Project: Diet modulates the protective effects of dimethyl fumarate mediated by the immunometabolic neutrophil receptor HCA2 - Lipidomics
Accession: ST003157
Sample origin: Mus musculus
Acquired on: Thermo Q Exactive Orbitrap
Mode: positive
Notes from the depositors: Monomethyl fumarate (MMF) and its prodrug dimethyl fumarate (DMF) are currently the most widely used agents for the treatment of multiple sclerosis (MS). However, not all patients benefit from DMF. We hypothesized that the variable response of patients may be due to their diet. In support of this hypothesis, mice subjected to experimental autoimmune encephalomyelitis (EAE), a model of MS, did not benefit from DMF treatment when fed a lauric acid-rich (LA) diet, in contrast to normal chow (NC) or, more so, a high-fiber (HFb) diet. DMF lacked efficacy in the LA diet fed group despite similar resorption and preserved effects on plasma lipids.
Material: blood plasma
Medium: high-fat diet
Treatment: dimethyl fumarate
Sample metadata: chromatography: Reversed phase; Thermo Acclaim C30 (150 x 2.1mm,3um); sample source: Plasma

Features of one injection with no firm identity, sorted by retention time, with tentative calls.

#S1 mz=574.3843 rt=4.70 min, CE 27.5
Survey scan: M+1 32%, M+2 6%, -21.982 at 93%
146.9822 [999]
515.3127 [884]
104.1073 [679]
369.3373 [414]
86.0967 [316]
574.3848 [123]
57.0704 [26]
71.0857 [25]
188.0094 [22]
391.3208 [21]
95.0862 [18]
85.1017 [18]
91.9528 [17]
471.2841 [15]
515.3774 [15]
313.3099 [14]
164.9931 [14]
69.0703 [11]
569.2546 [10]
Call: Mass differences fit C3H9N to 515.3127. Likely the lipid PC O-20:0 (C28H58NO7P, [M+Na]+). Another ion of the same compound would help confirm this. Confidence 0.78.

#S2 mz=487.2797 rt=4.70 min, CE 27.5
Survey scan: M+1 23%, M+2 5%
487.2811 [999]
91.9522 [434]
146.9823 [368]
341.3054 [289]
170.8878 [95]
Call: C23H45NaO7P+; most likely C23H45O7P as [M+Na]+. No structure assigned. A better scan would help confirm this. Confidence 0.84.
Possible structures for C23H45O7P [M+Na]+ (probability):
  CCCCCCCCCCCCCCCCCC(=O)OCC(O)COP1(=O)OCCO1 (in silico), p=15%
  other, p=85%

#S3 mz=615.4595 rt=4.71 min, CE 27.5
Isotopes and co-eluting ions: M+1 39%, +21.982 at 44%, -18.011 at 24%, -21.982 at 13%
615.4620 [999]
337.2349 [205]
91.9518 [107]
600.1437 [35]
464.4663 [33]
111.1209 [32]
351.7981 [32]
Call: Ion formula probably C36H64NaO6+. A better scan would help confirm this.

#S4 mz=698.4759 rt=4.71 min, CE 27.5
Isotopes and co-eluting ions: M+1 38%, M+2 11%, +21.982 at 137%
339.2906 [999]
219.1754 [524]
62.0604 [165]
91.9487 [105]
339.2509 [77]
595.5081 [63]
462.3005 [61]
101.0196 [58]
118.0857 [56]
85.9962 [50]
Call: Low-mass fragments fit 118.0857 C5H12NO2+, 62.0604 C2H8NO+.

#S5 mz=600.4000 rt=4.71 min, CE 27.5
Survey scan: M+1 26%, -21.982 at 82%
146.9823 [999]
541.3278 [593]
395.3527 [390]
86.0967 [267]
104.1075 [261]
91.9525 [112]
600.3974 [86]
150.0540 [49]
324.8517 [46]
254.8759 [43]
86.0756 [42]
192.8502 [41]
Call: Mass differences fit C3H9N to 541.3278. Fragment formulas: 541.3278 C27H51NaO7P+, 146.9823 C2H5NaO4P+, 86.0967 C5H12N+. C30H60NNaO7P+; most likely C30H60NO7P as [M+Na]+. No structure assigned. Confidence 0.89.

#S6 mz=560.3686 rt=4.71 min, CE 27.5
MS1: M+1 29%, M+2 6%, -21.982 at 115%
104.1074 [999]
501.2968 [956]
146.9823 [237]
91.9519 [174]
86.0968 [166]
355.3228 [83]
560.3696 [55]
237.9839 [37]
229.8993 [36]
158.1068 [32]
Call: Mass differences fit C3H9N to 501.2968. Fragment formulas: 501.2968 C24H47NaO7P+, 146.9823 C2H5NaO4P+, 104.1074 C5H14NO+. Likely the lipid LPC 19:0 (C27H56NO7P, [M+Na]+). Confidence 0.88.

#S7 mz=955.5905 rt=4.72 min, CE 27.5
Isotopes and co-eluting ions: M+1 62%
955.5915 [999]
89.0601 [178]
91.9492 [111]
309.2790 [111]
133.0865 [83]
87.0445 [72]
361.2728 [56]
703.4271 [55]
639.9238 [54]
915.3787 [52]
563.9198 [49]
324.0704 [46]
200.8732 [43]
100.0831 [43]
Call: Low-mass fragments fit 89.0601 C4H9O2+, 87.0445 C4H7O2+.

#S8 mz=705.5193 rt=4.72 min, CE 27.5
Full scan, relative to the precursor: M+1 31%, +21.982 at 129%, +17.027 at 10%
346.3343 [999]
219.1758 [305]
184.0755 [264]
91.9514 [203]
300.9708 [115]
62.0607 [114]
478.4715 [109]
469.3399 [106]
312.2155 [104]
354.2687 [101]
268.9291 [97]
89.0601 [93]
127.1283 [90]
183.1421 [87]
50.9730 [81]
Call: Low-mass fragments fit 89.0601 C4H9O2+, 62.0607 C2H8NO+.

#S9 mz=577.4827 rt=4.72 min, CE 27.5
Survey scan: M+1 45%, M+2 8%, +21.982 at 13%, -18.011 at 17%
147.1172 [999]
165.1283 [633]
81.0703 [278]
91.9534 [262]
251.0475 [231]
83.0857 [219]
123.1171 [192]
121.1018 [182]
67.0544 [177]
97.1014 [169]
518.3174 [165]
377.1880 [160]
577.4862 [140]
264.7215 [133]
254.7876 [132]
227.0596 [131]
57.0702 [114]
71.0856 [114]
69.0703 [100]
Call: Low-mass fragments fit 147.1172 C11H15+, 123.1171 C9H15+, 121.1018 C9H13+, 97.1014 C7H13+, 83.0857 C6H11+, 81.0703 C6H9+, 67.0544 C5H7+, 57.0702 C4H9+. Tentative formulas, best first: C37H61N4O+ 0.14.

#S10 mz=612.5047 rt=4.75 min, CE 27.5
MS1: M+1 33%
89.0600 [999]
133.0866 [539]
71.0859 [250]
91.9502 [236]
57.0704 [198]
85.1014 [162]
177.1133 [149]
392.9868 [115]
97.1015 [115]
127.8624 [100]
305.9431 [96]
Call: Tentatively CCCCCCCCCCCCCCCCOCCOCCOCCOCCOCCOCCOCCOCCO or a related isomer (C32H66O9, [M+NH4]+). Class: Organooxygen compounds. Confidence 0.68.
Possible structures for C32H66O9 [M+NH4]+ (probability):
  CCCCCCCCCCCCCCCCOCCOCCOCCOCCOCCOCCOCCOCCO, p=68%
  other, p=32%

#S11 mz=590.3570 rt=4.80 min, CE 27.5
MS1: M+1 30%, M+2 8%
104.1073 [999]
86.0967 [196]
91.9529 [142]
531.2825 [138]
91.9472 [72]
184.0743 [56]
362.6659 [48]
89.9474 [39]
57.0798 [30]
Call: Mass differences fit C3H9N to 531.2825. Tentatively the lipid PC O-20:0 (C28H58NO7P, [M+K]+). Another ion of the same compound would help confirm this. Confidence 0.68.

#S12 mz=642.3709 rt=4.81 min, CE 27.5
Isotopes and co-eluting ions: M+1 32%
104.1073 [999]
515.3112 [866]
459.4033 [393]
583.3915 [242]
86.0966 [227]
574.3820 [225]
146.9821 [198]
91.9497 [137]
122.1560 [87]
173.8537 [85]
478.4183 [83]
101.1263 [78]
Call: Low-mass fragments fit 104.1073 C5H14NO+, 86.0966 C5H12N+.

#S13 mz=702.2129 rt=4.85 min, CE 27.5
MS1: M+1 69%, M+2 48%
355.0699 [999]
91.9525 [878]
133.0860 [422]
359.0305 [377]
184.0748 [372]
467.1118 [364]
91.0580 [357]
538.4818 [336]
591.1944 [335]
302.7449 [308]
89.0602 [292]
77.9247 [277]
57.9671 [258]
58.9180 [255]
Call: Reads as siloxane background ion. A better scan would help confirm this. Confidence 0.93.

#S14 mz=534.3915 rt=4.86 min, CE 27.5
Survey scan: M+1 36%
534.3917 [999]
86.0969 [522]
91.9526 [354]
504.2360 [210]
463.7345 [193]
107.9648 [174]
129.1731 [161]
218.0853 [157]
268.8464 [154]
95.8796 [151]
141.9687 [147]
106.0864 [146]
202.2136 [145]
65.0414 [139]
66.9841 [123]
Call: Ion formula C28H57NO6P+; adduct and structure open. Another ion of the same compound would help confirm this.

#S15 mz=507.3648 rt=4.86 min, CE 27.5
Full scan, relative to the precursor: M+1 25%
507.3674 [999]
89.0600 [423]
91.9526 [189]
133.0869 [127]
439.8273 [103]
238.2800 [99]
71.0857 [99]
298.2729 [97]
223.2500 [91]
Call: Low-mass fragments fit 89.0600 C4H9O2+, 71.0857 C5H11+.

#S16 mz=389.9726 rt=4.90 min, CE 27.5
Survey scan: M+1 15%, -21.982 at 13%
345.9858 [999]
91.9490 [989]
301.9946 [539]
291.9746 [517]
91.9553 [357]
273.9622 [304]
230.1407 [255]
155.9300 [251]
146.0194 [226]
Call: Reads as inorganic or metal-containing ion. Confidence 0.80.

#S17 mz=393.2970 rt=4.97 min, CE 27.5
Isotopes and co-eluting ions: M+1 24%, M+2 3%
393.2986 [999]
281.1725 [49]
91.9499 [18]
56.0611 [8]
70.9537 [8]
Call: Ion formula probably C22H42NaO4+. Confidence 0.52.
Possible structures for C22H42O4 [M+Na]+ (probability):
  Dioctyl adipate, CCCCCCCCOC(=O)CCCCC(=O)OCCCCCCCC, p=33%
  Di(2-ethylhexyl) adipate, CCCCC(CC)COC(=O)CCCCC(=O)OCC(CC)CCCC, p=4%
  other, p=63%

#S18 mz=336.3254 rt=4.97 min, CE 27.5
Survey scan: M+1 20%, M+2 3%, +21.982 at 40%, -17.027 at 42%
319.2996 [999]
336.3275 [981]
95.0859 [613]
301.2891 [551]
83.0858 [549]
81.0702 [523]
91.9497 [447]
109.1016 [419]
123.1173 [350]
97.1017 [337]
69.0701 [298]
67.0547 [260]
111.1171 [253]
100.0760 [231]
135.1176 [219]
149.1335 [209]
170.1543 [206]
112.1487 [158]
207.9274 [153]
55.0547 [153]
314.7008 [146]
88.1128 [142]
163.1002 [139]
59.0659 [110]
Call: Mass differences fit NH3 to 319.2996, H2O + NH3 to 301.2891. Tentatively the lipid FA 22:2 amide (C22H41NO, [M+H]+). Confidence 0.61.

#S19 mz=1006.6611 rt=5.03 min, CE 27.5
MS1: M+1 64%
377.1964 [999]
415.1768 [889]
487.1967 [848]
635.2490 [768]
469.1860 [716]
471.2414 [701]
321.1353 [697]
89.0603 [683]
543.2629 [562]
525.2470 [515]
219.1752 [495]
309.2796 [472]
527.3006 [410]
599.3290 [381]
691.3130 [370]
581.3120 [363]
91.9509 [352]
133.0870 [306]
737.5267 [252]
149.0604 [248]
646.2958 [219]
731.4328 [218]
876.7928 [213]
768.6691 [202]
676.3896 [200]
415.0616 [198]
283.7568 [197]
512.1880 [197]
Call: Low-mass fragments fit 89.0603 C4H9O2+.
